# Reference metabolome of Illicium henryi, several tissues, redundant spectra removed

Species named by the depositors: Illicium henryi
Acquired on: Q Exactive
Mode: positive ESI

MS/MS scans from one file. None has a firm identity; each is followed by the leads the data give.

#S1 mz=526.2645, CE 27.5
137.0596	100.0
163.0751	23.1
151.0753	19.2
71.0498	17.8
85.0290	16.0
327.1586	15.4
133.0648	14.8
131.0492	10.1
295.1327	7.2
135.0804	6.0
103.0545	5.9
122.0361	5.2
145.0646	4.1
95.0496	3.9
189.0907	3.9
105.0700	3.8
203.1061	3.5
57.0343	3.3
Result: Tentatively COc1cc(CC(CO)C(COC2OC(C)C(O)C(O)C2O)Cc2ccc(O)c(OC)c2)ccc1O or a related isomer (C26H36O10, [M+NH4]+). Estimated probability 0.52.
Peak formulas, by exact mass: 71.0498 C4H7O+ | 85.0290 C4H5O2+ | 103.0545 C8H7+ | 131.0492 C9H7O+ | 133.0648 C9H9O+ | 135.0804 C9H11O+ | 137.0596 C8H9O2+ | 145.0646 C10H9O+ | 151.0753 C9H11O2+ | 163.0751 C10H11O2+
Structure candidates for C26H36O10 [M+NH4]+, most likely first: COc1cc(CC(CO)C(COC2OC(C)C(O)C(O)C2O)Cc2ccc(O)c(OC)c2)ccc1O, p=0.28 | COc1cc(CC(CO)C(CO)Cc2ccc(OC3OC(C)C(O)C(O)C3O)c(OC)c2)ccc1O, p=0.07 | other, p=0.65

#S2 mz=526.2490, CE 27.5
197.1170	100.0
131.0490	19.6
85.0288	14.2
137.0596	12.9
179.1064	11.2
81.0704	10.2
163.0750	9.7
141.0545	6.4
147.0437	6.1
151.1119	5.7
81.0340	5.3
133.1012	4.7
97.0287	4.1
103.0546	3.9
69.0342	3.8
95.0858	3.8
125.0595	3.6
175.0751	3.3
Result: Best ion formula, uncertain: C22H40NO13+. Estimated probability 0.89.
Peak formulas, by exact mass: 81.0340 C5H5O+ | 81.0704 C6H9+ | 85.0288 C4H5O2+ | 97.0287 C5H5O2+ | 131.0490 C9H7O+ | 133.1012 C10H13+ | 137.0596 C8H9O2+ | 141.0545 C7H9O3+ | 147.0437 C9H7O2+ | 151.1119 C10H15O+ | 163.0750 C10H11O2+ | 179.1064 C11H15O2+ | 197.1170 C11H17O3+

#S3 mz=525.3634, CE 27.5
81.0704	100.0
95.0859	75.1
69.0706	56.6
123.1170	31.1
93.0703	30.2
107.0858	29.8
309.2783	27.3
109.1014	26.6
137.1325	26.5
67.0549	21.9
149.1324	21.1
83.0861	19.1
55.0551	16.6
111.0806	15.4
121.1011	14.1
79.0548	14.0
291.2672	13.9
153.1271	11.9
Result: Low-mass fragments fit 149.1324 C11H17+, 137.1325 C10H17+, 123.1170 C9H15+, 121.1011 C9H13+, 111.0806 C7H11O+, 109.1014 C8H13+, 107.0858 C8H11+, 95.0859 C7H11+, 93.0703 C7H9+, 83.0861 C6H11+, 81.0704 C6H9+, 79.0548 C6H7+.

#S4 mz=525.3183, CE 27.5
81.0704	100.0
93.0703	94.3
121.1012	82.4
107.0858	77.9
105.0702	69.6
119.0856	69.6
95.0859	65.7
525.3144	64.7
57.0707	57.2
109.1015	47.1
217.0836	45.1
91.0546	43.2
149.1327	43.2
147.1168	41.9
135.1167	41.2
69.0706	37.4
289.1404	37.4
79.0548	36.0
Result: Tentative formulas, best first: C25H50O9P+, score 0.56. Top candidate: [M+H]+ of C25H49O9P. Under C25H50O9P+: fragment formulas: 217.0836 C6H18O6P+, 149.1327 C11H17+, 147.1168 C11H15+, 135.1167 C10H15+, 121.1012 C9H13+, 119.0856 C9H11+, 109.1015 C8H13+, 107.0858 C8H11+, 105.0702 C8H9+, 95.0859 C7H11+, 93.0703 C7H9+, 91.0546 C7H7+, 81.0704 C6H9+, 79.0548 C6H7+, 69.0706 C5H9+, 57.0707 C4H9+.

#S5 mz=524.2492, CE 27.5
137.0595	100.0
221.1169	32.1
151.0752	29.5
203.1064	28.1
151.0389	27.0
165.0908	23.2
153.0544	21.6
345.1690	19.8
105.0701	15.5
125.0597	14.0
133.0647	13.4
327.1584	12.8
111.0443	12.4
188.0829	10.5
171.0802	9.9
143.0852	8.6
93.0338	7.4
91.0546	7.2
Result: Tentatively COc1cc(C2OC(c3ccc(OC4OC(CO)C(O)C(O)C4O)c(OC)c3)C(C)C2C)ccc1O or a related isomer (C26H34O10, [M+NH4]+). Class: Lignan glycosides. Estimated probability 0.51.
Peak formulas, by exact mass: 91.0546 C7H7+ | 93.0338 C6H5O+ | 105.0701 C8H9+ | 111.0443 C6H7O2+ | 125.0597 C7H9O2+ | 133.0647 C9H9O+ | 137.0595 C8H9O2+ | 143.0852 C11H11+ | 151.0389 C8H7O3+ | 151.0752 C9H11O2+ | 153.0544 C8H9O3+ | 165.0908 C10H13O2+ | 171.0802 C12H11O+ | 188.0829 C12H12O2+• | 203.1064 C13H15O2+ | 221.1169 C13H17O3+ | 327.1584 C20H23O4+ | 345.1690 C20H25O5+
Structure candidates for C26H34O10 [M+NH4]+, most likely first: COc1cc(C2OC(c3ccc(OC4OC(CO)C(O)C(O)C4O)c(OC)c3)C(C)C2C)ccc1O, p=0.27 | other, p=0.73

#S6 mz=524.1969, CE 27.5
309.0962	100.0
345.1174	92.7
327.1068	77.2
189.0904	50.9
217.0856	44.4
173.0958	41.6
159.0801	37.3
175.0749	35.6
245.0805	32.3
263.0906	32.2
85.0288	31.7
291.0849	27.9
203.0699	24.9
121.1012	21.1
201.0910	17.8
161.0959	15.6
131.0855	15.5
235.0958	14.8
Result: Ion C21H34NO14+, likely [M+NH4]+ of C21H30O14; structure open. Estimated probability 0.98.
Peak formulas, by exact mass: 85.0288 C4H5O2+ | 121.1012 C9H13+ | 131.0855 C10H11+ | 159.0801 C11H11O+ | 161.0959 C11H13O+ | 173.0958 C12H13O+ | 175.0749 C11H11O2+ | 189.0904 C12H13O2+ | 201.0910 C13H13O2+ | 203.0699 C12H11O3+ | 217.0856 C13H13O3+ | 245.0805 C14H13O4+ | 345.1174 C15H21O9+

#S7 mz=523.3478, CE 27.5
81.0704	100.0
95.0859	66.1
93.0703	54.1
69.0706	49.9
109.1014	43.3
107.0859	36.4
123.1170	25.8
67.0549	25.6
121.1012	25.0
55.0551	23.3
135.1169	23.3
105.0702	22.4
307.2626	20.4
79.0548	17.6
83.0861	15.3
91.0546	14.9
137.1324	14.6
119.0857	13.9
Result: Tentative formulas, best first: C26H51O10+, score 0.63. Top candidate: [M+H]+ of C26H50O10. Under C26H51O10+: main product ions: 137.1324 C10H17+, 135.1169 C10H15+, 123.1170 C9H15+, 121.1012 C9H13+, 119.0857 C9H11+, 109.1014 C8H13+, 107.0859 C8H11+, 105.0702 C8H9+, 95.0859 C7H11+, 93.0703 C7H9+, 91.0546 C7H7+, 83.0861 C6H11+, 81.0704 C6H9+, 79.0548 C6H7+, 69.0706 C5H9+, 67.0549 C5H7+, 55.0551 C4H7+.

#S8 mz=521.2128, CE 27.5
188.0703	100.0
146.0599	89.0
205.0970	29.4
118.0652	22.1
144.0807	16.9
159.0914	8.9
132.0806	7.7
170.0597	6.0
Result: Tentative formulas, best first: C25H33N2O10+, score 0.62. Under C25H33N2O10+: main product ions: 205.0970 C11H13N2O2+, 188.0703 C11H10NO2+, 170.0597 C11H8NO+, 159.0914 C10H11N2+, 146.0599 C9H8NO+, 144.0807 C10H10N+, 132.0806 C9H10N+, 118.0652 C8H8N+.
